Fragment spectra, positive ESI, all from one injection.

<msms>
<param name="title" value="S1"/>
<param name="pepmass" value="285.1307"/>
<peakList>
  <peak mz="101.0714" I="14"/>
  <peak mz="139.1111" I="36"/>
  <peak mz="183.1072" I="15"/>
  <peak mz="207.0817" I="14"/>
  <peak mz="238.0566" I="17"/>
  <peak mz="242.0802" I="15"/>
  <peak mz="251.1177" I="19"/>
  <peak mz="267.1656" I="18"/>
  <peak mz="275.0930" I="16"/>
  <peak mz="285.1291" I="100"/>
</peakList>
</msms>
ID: Best ion formula, uncertain: C12H22NaO6+. Another ion of the same compound would help confirm this. Eluted at 184 s.

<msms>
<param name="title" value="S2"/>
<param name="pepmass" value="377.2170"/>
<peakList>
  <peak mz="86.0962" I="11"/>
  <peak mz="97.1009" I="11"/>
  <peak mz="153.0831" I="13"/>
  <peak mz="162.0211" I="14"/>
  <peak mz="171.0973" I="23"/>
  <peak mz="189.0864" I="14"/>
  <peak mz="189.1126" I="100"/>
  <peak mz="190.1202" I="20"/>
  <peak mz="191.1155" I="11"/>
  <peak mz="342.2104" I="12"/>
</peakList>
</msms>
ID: Possibly a dimer of the ion at 189.1126. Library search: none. No formula scored well. Fragments with one fitting formula: 97.1009 C7H13+, 86.0962 C5H12N+. Eluted at 187 s.

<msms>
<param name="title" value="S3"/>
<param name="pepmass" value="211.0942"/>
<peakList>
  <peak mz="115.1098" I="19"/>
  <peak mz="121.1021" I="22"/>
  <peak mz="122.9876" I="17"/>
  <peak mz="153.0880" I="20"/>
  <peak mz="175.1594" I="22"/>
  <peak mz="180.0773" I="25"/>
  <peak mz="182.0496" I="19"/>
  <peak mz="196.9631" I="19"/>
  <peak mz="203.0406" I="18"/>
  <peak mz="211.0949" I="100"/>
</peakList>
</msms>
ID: Best ion formula, uncertain: C11H15O4+. This scan alone may not settle the call. Some main peaks are unassigned, so the spectrum may be mixed. Eluted at 188 s.

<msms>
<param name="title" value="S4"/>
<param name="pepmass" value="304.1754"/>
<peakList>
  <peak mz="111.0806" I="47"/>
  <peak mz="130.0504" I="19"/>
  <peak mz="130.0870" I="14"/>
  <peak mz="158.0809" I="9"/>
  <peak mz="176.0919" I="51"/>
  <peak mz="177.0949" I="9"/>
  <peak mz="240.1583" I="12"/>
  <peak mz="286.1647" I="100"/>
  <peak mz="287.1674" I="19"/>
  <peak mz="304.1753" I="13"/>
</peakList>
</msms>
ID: Best ion formula, uncertain: C14H26NO6+. (p = 0.57). Eluted at 199 s.
Peak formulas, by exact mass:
- 111.0806 C7H11O+
- 130.0504 C5H8NO3+
- 130.0870 C6H12NO2+
- 158.0809 C7H12NO3+
- 176.0919 C7H14NO4+
- 240.1583 C13H22NO3+ loss of CH2O2 + H2O
- 286.1647 C14H24NO5+ loss of H2O
- 304.1753 C14H26NO6+ (precursor)

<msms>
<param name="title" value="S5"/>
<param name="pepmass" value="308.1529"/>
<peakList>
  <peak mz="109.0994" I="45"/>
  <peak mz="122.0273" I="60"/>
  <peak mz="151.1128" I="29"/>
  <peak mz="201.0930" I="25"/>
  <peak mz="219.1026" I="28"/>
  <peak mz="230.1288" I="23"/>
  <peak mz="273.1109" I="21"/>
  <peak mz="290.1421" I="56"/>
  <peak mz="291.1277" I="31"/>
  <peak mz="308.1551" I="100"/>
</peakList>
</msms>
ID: Best ion formula, uncertain: C13H26NO5S+. (p = 0.57). Eluted at 183 s.
Peak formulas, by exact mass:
- 109.0994 C8H13+
- 122.0273 C3H8NO2S+
- 151.1128 C10H15O+
- 201.0930 C10H17O2S+
- 219.1026 C10H19O3S+ loss of C3H7NO2
- 290.1421 C13H24NO4S+ loss of H2O
- 291.1277 C13H23O5S+ loss of NH3
- 308.1551 C13H26NO5S+ (precursor)

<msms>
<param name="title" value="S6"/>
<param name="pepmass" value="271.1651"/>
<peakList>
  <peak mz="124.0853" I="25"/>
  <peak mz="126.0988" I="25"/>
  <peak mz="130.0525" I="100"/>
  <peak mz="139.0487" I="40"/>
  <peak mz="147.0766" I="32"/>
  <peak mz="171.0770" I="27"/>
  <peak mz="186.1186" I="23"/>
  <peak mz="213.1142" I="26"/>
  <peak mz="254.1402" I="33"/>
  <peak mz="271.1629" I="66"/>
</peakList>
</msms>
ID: C13H23N2O4+; most likely C13H22N2O4 as [M+H]+. No structure assigned. Class: Carboxylic acids and derivatives. (p = 0.81). Eluted at 200 s.
Peak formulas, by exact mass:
- 139.0487 C6H7N2O2+
- 147.0766 C5H11N2O3+
- 171.0770 C7H11N2O3+
- 213.1142 C11H17O4+ loss of C2H6N2
- 254.1402 C13H20NO4+ loss of NH3
- 271.1629 C13H23N2O4+ (precursor)

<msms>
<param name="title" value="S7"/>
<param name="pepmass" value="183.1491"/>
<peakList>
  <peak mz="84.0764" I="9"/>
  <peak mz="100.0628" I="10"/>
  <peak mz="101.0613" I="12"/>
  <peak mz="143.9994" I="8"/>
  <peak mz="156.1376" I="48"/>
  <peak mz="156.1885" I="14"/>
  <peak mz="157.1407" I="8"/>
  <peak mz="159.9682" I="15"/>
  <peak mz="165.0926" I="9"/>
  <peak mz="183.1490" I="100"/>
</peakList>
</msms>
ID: Composition C10H19N2O+; not identified further. This scan alone may not settle the call. Eluted at 195 s.

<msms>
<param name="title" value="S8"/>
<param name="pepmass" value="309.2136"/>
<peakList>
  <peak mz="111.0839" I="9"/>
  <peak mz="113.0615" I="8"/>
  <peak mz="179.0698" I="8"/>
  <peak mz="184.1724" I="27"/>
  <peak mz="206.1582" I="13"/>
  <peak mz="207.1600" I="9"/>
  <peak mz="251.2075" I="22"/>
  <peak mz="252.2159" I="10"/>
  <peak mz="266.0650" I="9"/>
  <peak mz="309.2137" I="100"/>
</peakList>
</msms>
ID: Best ion formula, uncertain: C15H30N2NaO3+. Another ion of the same compound would help confirm this. Eluted at 195 s.

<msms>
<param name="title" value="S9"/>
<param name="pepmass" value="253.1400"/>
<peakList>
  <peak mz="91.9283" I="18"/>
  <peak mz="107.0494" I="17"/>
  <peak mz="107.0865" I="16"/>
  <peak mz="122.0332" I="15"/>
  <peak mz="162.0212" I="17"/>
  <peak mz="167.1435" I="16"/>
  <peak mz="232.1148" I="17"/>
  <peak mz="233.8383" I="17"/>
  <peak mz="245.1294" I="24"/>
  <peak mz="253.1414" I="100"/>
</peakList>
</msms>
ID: Best ion formula, uncertain: C12H22NaO4+. This scan alone may not settle the call. Eluted at 184 s.

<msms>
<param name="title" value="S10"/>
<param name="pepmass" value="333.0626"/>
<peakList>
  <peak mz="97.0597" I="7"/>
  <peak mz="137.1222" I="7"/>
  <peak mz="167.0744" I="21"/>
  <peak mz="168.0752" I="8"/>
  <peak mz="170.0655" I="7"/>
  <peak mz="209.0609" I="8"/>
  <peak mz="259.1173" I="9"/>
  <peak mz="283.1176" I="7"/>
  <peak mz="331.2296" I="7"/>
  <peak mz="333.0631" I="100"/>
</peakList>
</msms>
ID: Composition C12H14N4NaO4S+; not identified further. Another ion of the same compound would help confirm this. Eluted at 206 s.

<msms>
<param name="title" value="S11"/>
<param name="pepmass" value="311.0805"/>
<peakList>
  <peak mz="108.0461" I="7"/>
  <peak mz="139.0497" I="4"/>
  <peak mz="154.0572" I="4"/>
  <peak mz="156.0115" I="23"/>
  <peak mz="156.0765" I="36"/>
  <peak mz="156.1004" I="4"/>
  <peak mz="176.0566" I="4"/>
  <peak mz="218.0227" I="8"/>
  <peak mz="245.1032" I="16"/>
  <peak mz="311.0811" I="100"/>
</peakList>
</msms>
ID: Likely Sulfadimethoxine, COc1cc(NS(=O)(=O)c2ccc(N)cc2)nc(OC)n1 (C12H14N4O4S, [M+H]+). Class: Benzene and substituted derivatives. (p = 0.73). Eluted at 205 s.
Chance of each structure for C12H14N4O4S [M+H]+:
- Sulfadimethoxine, COc1cc(NS(=O)(=O)c2ccc(N)cc2)nc(OC)n1 (73%)
- sulphamoprine, COc1cc(OC)nc(NS(=O)(=O)c2ccc(N)cc2)n1 (19%)
- not listed (8%)
Peak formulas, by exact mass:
- 139.0497 C6H7N2O2+ from *c1cc(OC)nc(OC)n1
- 156.0115 C6H6NO2S+ from *S(=O)(=O)c1ccc(N)cc1
- 156.0765 C6H10N3O2+ from *Nc1cc(OC)nc(OC)n1
- 218.0227 C6H8N3O4S+ from *S(=O)(=O)Nc1cc(OC)nc(OC)n1
- 245.1032 C12H13N4O2+ loss of H2O2S
- 311.0811 C12H15N4O4S+ (precursor)

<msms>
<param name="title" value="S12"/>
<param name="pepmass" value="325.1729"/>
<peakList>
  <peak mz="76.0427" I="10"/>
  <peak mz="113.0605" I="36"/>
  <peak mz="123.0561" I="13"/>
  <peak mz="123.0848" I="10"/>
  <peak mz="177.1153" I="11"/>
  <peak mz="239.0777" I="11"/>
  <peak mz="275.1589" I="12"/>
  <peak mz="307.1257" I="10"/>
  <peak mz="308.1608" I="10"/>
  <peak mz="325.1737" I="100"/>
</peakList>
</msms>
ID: Composition C14H26N2NaO5+; not identified further. Another ion of the same compound would help confirm this. Eluted at 191 s.

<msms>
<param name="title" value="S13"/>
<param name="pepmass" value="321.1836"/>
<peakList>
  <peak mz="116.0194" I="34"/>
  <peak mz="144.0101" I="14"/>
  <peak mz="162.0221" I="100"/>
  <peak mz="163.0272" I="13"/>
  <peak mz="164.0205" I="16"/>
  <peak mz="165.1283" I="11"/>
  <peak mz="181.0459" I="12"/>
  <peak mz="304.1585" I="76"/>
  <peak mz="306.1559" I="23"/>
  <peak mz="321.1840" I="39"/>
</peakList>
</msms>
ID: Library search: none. No formula scored well. Neutral losses: NH3 to 304.1585. Eluted at 198 s.

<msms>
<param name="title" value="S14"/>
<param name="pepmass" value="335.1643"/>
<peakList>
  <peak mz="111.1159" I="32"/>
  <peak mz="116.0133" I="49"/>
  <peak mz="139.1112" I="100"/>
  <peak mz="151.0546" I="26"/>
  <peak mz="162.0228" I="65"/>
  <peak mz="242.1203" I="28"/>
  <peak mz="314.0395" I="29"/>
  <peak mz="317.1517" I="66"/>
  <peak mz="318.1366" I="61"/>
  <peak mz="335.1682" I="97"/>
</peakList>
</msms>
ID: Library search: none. Tentative formulas, best first: C14H27N2O5S+, score 0.31. Neutral losses: NH3 to 318.1366, H2O to 317.1517. Fragments with one fitting formula: 111.1159 C8H15+. Eluted at 194 s.

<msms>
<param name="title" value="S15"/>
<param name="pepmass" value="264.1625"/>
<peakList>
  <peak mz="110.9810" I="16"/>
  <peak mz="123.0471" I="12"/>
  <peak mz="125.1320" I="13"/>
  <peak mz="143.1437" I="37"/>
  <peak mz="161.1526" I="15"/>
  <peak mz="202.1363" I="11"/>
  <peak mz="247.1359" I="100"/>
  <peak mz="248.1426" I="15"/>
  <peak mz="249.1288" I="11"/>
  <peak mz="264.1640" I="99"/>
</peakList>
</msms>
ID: Best ion formula, uncertain: C12H26NO3S+. (p = 0.54). Eluted at 198 s.
Peak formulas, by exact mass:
- 123.0471 C4H11O2S+
- 125.1320 C9H17+
- 143.1437 C9H19O+
- 161.1526 C9H21O2+
- 247.1359 C12H23O3S+ loss of NH3
- 264.1640 C12H26NO3S+ (precursor)

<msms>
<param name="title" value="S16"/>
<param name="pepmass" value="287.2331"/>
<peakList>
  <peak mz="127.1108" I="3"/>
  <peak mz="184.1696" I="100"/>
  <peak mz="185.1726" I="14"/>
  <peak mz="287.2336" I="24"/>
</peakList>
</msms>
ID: Likely carboxymethyl-dimethyl-[3-(octanoylamino)propyl]azanium, CCCCCCCC(=O)NCCC[N+](C)(C)CC(=O)[O-] (C15H30N2O3, [M+H]+). (p = 0.82). Eluted at 196 s.
Chance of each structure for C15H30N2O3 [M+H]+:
- carboxymethyl-dimethyl-[3-(octanoylamino)propyl]azanium, CCCCCCCC(=O)NCCC[N+](C)(C)CC(=O)[O-] (82%)
- not listed (18%)
Peak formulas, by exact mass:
- 184.1696 C11H22NO+ from *CCCNC(=O)CCCCCCC
- 287.2336 C15H31N2O3+ (precursor)

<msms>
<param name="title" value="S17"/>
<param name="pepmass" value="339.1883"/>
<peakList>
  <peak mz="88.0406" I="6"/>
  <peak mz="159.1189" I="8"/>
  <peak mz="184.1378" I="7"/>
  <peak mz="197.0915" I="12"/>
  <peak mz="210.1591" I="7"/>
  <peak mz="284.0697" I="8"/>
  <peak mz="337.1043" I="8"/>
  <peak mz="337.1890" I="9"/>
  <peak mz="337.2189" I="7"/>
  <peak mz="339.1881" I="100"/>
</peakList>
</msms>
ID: Best ion formula, uncertain: C15H28N2NaO5+. Another ion of the same compound would help confirm this. Eluted at 209 s.

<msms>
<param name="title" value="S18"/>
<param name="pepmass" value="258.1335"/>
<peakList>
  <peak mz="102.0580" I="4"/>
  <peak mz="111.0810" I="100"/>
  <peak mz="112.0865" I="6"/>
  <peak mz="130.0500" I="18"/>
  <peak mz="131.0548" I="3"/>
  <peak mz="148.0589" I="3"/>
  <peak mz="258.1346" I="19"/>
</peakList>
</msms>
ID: C12H20NO5+; most likely C12H19NO5 as [M+H]+. No structure assigned. Class: Carboxylic acids and derivatives. This scan alone may not settle the call. (p = 0.74). Eluted at 188 s.
Chance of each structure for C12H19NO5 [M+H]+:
- 2-[[(E)-hept-5-enoyl]amino]pentanedioic acid, CC=CCCCC(=O)NC(CCC(=O)O)C(=O)O (14%)
- 2-(hept-6-enoylamino)pentanedioic acid, C=CCCCCC(=O)NC(CCC(=O)O)C(=O)O (13%)
- 2-[[(E)-hept-2-enoyl]amino]pentanedioic acid, CCCCC=CC(=O)NC(CCC(=O)O)C(=O)O (9%)
- not listed (64%)
Peak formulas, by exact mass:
- 111.0810 C7H11O+
- 130.0500 C5H8NO3+
- 258.1346 C12H20NO5+ (precursor)

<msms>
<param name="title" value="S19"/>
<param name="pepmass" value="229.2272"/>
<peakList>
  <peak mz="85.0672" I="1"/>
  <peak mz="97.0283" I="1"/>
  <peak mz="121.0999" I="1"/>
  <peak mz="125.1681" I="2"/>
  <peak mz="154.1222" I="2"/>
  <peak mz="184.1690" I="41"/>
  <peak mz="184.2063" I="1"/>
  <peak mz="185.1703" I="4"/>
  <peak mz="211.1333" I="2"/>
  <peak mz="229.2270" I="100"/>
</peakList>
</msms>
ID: C13H29N2O+; most likely C13H28N2O as [M+H]+. No structure assigned. Class: Fatty Acyls. This scan alone may not settle the call. (p = 0.85). Eluted at 193 s.
Chance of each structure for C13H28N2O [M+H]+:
- N-[3-(dimethylamino)propyl]octanamide, CCCCCCCC(=O)NCCCN(C)C (25%)
- N-[2-(dimethylamino)ethyl]nonanamide, CCCCCCCCC(=O)NCCN(C)C (20%)
- not listed (55%)
Peak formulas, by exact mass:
- 184.1690 C11H22NO+ loss of C2H7N
- 229.2270 C13H29N2O+ (precursor)

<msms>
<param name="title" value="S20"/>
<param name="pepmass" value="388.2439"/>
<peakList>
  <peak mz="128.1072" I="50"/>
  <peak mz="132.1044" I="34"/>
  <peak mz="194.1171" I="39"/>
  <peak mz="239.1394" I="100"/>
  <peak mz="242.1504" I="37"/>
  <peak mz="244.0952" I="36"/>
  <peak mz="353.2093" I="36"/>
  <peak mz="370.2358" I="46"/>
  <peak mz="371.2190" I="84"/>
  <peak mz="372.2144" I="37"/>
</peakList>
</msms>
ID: Best ion formula, uncertain: C18H34N3O6+. (p = 0.77). Eluted at 202 s.
Peak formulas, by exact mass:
- 128.1072 C7H14NO+
- 194.1171 C11H16NO2+
- 239.1394 C12H19N2O3+
- 242.1504 C11H20N3O3+
- 244.0952 C9H14N3O5+
- 353.2093 C18H29N2O5+ loss of H2O + NH3
- 370.2358 C18H32N3O5+ loss of H2O
- 371.2190 C18H31N2O6+ loss of NH3
- 372.2144 C17H30N3O6+ loss of CH4

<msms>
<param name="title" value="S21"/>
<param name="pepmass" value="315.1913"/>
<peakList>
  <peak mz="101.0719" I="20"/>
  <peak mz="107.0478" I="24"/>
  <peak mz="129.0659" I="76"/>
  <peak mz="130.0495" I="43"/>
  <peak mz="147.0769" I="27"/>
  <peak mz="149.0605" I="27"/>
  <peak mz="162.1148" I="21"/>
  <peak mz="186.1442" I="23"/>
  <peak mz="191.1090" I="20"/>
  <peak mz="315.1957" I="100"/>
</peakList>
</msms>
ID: C15H27N2O5+; most likely C15H26N2O5 as [M+H]+. No structure assigned. This scan alone may not settle the call. (p = 0.72). Eluted at 194 s.
Peak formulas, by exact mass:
- 101.0719 C4H9N2O+
- 107.0478 C7H7O+
- 129.0659 C5H9N2O2+
- 130.0495 C5H8NO3+
- 147.0769 C5H11N2O3+
- 149.0605 C9H9O2+
- 191.1090 C12H15O2+

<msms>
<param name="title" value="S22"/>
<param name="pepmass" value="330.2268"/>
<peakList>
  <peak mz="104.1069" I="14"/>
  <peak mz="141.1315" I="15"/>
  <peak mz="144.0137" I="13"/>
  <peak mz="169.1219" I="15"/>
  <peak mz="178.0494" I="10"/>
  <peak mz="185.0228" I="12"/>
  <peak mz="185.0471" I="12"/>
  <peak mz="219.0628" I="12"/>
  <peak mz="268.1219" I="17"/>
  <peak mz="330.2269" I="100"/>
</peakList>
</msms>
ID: Best ion formula, uncertain: C17H32NO5+. This scan alone may not settle the call. Eluted at 202 s.

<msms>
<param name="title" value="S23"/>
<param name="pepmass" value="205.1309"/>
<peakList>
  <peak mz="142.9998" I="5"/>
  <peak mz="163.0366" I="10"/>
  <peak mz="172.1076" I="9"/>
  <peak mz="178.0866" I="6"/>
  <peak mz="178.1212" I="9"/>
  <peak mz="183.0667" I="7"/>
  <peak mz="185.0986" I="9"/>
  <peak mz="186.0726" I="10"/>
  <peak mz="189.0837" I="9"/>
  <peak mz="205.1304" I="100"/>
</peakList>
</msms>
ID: Best ion formula, uncertain: C10H18N2NaO+. This scan alone may not settle the call. Eluted at 195 s.

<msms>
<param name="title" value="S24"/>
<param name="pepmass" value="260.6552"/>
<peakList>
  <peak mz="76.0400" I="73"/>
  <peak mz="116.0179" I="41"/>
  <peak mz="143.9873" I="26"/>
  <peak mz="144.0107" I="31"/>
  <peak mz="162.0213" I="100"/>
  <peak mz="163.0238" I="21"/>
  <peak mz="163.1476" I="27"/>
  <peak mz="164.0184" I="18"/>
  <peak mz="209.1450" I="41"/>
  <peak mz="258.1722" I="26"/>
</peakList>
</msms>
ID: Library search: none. No formula scored well. Eluted at 201 s.

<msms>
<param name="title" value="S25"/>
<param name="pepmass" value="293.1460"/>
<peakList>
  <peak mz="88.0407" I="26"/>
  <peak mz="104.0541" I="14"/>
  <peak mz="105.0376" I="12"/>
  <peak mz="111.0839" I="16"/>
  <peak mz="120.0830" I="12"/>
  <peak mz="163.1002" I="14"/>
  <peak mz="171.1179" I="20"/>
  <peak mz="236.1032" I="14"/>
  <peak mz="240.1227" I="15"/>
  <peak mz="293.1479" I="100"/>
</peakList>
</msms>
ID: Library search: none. No formula scored well. Fragments with one fitting formula: 88.0407 C3H6NO2+. Eluted at 194 s.

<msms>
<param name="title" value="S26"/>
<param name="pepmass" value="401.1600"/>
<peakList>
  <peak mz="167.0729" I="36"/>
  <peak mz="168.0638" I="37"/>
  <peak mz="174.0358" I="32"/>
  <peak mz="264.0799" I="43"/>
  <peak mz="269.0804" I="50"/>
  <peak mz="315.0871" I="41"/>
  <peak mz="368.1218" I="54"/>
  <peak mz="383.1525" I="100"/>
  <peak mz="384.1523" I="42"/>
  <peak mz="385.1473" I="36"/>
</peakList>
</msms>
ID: Best ion formula, uncertain: C22H25O7+. (p = 0.54). Eluted at 185 s.
Peak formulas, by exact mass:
- 269.0804 C16H13O4+
- 315.0871 C17H15O6+ loss of C5H10O
- 383.1525 C22H23O6+ loss of H2O

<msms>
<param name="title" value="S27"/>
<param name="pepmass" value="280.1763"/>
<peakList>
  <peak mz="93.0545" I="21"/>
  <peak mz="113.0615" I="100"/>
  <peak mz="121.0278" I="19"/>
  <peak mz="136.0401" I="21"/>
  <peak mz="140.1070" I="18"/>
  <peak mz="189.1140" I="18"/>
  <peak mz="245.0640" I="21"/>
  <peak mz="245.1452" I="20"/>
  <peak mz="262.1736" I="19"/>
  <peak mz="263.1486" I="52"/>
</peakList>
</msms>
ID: Best ion formula, uncertain: C12H26NO6+. This scan alone may not settle the call. (p = 0.73). Eluted at 183 s.
Peak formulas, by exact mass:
- 93.0545 C3H9O3+
- 113.0615 C6H9O2+
- 121.0278 C7H5O2+
- 136.0401 C7H6NO2+
- 140.1070 C8H14NO+
- 189.1140 C9H17O4+ loss of C3H9NO2
- 263.1486 C12H23O6+ loss of NH3

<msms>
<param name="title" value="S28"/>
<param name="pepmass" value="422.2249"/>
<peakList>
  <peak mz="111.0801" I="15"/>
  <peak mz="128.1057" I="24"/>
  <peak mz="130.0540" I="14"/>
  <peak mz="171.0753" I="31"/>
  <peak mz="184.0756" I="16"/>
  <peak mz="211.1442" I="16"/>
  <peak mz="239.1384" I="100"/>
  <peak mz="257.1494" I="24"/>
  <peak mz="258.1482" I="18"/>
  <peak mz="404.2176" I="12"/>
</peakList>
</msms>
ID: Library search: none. No formula scored well. Neutral losses: H2O to 404.2176. Eluted at 205 s.

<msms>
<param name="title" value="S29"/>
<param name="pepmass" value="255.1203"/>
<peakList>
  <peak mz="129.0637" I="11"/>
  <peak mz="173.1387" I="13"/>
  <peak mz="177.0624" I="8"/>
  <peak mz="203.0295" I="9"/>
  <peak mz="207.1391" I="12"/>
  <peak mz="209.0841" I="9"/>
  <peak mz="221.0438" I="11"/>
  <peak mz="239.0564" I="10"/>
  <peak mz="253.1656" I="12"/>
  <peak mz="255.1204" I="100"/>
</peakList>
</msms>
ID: Best ion formula, uncertain: C11H20NaO5+. Another ion of the same compound would help confirm this. Eluted at 183 s.

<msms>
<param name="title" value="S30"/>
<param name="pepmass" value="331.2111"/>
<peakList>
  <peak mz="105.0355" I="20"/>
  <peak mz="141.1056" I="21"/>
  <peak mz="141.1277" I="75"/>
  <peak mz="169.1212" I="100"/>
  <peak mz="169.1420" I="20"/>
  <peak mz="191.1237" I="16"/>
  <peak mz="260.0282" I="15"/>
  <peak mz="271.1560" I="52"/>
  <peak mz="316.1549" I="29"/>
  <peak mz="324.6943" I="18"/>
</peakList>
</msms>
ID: Best ion formula, uncertain: C15H32NaO6+. Another ion of the same compound would help confirm this. Eluted at 200 s.

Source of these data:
Source: Homo sapiens
Instrument: maXis
This injection: time: Week 8; clinical group: healthy; material: skin swab, armpit; method: reverse phase C18, positive ESI, Maxis Impact II
Study: Lululemon clothes study
